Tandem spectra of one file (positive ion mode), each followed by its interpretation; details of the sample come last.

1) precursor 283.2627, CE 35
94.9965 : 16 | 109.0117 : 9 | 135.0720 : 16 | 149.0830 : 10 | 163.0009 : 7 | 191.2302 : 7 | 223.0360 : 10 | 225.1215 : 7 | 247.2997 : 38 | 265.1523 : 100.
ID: Ion formula probably C18H35O2+. A better scan would help confirm this. Some main peaks are unassigned, so the spectrum may be mixed. RT 49.1 min.

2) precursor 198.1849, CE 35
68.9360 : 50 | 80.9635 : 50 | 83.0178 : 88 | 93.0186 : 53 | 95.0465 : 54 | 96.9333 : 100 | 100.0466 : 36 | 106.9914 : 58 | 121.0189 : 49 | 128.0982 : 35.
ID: Ion formula probably C12H24NO+. Some main peaks are unassigned, so the spectrum may be mixed. The spectrum may be mixed. RT 49.1 min.

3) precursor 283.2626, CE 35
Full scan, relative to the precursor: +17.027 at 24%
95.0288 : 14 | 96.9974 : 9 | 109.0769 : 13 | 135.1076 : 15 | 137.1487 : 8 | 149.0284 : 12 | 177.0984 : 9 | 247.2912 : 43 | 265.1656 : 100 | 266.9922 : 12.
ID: Ion formula probably C18H35O2+. A better scan would help confirm this. Some main peaks are unassigned, so the spectrum may be mixed. RT 49.1 min.

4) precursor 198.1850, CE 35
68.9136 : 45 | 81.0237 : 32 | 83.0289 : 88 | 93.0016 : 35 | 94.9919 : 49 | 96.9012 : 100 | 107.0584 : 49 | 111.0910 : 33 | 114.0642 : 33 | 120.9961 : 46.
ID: Ion formula probably C12H24NO+. Some main peaks are unassigned, so the spectrum may be mixed. RT 49.2 min.

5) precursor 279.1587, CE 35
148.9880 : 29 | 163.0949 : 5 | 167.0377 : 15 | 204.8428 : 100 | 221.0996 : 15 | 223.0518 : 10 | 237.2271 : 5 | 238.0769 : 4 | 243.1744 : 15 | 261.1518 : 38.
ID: Ion formula probably C16H23O4+. Some main peaks are unassigned, so the spectrum may be mixed. RT 49.3 min.

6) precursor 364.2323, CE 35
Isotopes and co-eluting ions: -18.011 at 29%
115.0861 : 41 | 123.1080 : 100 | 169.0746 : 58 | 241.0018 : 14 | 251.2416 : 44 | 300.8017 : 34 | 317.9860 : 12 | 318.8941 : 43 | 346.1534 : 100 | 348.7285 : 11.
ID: Formula: undetermined. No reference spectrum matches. RT 49.4 min.

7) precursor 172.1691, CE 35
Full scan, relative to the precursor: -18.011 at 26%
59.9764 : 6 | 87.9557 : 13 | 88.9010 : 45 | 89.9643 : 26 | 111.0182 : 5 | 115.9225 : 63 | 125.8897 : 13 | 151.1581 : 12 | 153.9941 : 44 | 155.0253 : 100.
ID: Ion formula probably C10H22NO+. A better scan would help confirm this. Some main peaks are unassigned, so the spectrum may be mixed. RT 49.4 min.

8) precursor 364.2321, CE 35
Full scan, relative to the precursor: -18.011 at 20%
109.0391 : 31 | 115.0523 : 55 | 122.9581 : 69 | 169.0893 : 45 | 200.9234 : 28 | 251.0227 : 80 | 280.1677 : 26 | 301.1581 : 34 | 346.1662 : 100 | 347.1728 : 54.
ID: Formula: undetermined. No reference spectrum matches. RT 49.5 min.

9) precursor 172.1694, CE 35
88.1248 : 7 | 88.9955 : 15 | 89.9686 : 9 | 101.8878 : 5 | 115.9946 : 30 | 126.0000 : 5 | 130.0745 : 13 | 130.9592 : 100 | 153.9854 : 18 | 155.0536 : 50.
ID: Ion formula probably C10H22NO+. Some main peaks are unassigned, so the spectrum may be mixed. The spectrum may be mixed. RT 49.5 min.

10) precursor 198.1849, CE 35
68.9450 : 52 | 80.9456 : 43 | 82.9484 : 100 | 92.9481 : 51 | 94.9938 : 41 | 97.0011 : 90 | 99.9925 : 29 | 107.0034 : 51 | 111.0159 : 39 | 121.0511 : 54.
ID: Ion formula probably C12H24NO+. Some main peaks are unassigned, so the spectrum may be mixed. RT 49.5 min.

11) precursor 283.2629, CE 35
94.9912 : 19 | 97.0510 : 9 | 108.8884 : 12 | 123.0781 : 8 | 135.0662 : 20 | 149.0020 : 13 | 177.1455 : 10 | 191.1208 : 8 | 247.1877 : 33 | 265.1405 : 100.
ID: Ion formula probably C18H35O2+. Some main peaks are unassigned, so the spectrum may be mixed. RT 49.5 min.

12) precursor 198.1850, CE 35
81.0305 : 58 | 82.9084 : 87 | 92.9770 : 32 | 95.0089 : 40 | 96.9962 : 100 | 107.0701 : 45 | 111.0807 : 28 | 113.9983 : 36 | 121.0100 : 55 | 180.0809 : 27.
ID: Ion formula probably C12H24NO+. Some main peaks are unassigned, so the spectrum may be mixed. RT 49.6 min.

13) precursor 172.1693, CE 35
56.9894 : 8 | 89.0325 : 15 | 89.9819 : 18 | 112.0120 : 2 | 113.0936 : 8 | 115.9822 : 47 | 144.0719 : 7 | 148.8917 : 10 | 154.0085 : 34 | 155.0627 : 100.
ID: Ion formula probably C10H22NO+. Some main peaks are unassigned, so the spectrum may be mixed. RT 49.8 min.

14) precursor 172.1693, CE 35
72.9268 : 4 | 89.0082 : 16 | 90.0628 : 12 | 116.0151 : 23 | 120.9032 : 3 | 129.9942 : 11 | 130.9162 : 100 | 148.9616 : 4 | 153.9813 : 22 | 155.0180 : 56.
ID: Ion formula probably C10H22NO+. Some main peaks are unassigned, so the spectrum may be mixed. The spectrum may be mixed. RT 49.9 min.

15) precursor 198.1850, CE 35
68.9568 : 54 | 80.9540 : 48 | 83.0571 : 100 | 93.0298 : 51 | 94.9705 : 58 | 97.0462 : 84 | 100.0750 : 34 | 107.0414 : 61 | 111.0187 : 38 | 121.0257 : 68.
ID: Formula: undetermined. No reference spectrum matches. RT 49.9 min.

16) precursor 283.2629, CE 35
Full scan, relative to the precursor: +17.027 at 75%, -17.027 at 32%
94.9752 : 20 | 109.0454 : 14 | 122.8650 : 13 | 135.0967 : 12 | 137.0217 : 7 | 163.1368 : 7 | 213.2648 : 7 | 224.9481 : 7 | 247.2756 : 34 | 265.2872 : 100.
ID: Ion formula probably C18H35O2+. Some main peaks are unassigned, so the spectrum may be mixed. RT 50.0 min.

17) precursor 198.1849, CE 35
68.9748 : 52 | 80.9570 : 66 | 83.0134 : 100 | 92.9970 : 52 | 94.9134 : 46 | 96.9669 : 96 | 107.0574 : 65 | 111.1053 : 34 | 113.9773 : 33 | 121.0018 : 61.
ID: Ion formula probably C12H24NO+. Some main peaks are unassigned, so the spectrum may be mixed. RT 50.0 min.

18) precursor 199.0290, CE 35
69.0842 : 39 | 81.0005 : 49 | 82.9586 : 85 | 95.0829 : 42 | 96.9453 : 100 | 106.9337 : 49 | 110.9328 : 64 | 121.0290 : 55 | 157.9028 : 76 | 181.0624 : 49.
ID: Formula: undetermined. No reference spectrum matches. The spectrum may be mixed. RT 50.1 min.

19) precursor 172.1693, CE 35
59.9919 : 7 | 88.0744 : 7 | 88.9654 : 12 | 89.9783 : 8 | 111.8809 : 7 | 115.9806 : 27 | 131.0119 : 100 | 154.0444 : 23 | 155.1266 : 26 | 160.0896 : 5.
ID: Ion formula probably C10H22NO+. Some main peaks are unassigned, so the spectrum may be mixed. RT 50.2 min.

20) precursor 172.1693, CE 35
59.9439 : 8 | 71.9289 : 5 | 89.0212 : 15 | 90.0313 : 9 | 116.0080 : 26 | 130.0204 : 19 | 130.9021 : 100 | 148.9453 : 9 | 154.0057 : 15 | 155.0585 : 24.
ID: Ion formula probably C10H22NO+. Some main peaks are unassigned, so the spectrum may be mixed. RT 50.3 min.

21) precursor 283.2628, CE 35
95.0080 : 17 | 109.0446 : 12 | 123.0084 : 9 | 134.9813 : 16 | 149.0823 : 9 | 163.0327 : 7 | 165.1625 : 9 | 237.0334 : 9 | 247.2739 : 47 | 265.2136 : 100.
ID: Formula: undetermined. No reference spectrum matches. RT 50.3 min.

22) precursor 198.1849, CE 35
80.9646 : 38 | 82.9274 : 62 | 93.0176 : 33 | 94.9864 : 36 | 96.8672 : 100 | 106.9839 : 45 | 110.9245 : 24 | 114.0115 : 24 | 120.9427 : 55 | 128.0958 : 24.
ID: Ion formula probably C12H24NO+. Some main peaks are unassigned, so the spectrum may be mixed. The spectrum may be mixed. RT 50.4 min.

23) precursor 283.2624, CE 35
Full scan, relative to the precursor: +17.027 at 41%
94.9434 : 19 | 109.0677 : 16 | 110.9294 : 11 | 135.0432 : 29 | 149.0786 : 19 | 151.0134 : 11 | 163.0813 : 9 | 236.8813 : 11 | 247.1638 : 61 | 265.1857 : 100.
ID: Ion formula probably C18H35O2+. A better scan would help confirm this. Some main peaks are unassigned, so the spectrum may be mixed. RT 50.4 min.

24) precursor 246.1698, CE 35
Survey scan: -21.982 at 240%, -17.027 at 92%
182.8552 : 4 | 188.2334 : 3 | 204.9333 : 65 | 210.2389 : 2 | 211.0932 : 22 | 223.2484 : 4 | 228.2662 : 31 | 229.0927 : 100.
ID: Ion formula probably C12H24NO4+. Some main peaks are unassigned, so the spectrum may be mixed. RT 50.6 min.

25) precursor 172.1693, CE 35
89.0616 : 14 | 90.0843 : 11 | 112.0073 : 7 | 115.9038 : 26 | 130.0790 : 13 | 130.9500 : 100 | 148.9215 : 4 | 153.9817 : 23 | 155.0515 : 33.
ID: Ion formula probably C10H22NO+. Some main peaks are unassigned, so the spectrum may be mixed. RT 50.7 min.

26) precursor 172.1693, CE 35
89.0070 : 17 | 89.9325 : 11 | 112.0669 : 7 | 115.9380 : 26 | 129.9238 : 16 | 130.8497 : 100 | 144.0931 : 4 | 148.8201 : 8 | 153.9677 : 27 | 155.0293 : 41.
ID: Ion formula probably C10H22NO+. Some main peaks are unassigned, so the spectrum may be mixed. RT 50.7 min.

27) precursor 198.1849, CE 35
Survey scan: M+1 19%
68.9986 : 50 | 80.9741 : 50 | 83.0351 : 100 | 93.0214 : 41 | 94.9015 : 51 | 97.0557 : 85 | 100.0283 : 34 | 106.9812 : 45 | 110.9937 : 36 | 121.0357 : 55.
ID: Ion formula probably C12H24NO+. Some main peaks are unassigned, so the spectrum may be mixed. RT 50.8 min.

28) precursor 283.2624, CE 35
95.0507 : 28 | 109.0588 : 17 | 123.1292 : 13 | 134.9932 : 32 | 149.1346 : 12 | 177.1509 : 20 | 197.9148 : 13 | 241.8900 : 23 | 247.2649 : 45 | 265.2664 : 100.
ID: Ion formula probably C18H35O2+. The call may need more than this one scan. Some main peaks are unassigned, so the spectrum may be mixed. RT 50.8 min.

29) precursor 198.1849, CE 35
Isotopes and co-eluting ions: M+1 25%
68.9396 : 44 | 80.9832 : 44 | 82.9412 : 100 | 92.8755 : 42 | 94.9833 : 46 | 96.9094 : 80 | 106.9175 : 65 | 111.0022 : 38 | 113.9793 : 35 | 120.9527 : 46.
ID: Ion formula probably C12H24NO+. Some main peaks are unassigned, so the spectrum may be mixed. RT 50.8 min.

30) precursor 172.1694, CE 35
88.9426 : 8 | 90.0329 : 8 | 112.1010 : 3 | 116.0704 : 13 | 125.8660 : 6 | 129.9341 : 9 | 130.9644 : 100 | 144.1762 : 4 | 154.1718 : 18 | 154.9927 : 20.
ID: Ion formula probably C10H22NO+. A better scan would help confirm this. Some main peaks are unassigned, so the spectrum may be mixed. RT 51.1 min.

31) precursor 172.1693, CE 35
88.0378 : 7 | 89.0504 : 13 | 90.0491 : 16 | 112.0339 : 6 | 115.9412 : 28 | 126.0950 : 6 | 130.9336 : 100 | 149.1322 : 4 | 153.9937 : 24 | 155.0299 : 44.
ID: Ion formula probably C10H22NO+. Some main peaks are unassigned, so the spectrum may be mixed. RT 51.2 min.

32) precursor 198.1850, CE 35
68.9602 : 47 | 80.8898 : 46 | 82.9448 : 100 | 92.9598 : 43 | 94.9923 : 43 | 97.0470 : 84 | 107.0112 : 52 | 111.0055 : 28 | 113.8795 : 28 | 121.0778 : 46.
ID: Ion formula probably C12H24NO+. Some main peaks are unassigned, so the spectrum may be mixed. RT 51.2 min.

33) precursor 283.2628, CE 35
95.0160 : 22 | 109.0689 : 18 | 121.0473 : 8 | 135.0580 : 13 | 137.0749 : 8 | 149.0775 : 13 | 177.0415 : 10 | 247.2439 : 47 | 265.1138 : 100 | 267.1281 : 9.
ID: Ion formula probably C18H35O2+. Some main peaks are unassigned, so the spectrum may be mixed. RT 51.2 min.

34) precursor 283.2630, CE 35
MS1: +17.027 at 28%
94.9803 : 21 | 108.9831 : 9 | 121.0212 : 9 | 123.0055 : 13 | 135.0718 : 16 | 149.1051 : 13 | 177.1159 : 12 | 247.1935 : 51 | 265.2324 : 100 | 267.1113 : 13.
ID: Ion formula probably C18H35O2+. Some main peaks are unassigned, so the spectrum may be mixed. RT 51.2 min.

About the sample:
MS platform: LTQ-FT (Thermo Fisher Scientific)
This injection: blank injection
Dataset: LC-MS analysis of parsley
Repository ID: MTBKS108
